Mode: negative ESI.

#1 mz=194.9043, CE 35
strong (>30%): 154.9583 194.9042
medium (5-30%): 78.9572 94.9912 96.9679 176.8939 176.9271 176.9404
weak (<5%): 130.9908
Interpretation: Reads as inorganic or metal-containing ion. The spectrum may be mixed. RT 980 s.

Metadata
Species: Mus musculus
Acquired on: Thermo Q Exactive Orbitrap
Preparation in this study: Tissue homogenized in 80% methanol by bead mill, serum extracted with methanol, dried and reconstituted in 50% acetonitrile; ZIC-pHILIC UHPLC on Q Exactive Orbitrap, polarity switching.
Health: normal pregnancy (euglycemic)
Genotype: wild type dam
Time: embryonic day 10
Material: fetal brain
Treatment: 13C-glucose infusion of dam for 3 hours
Title: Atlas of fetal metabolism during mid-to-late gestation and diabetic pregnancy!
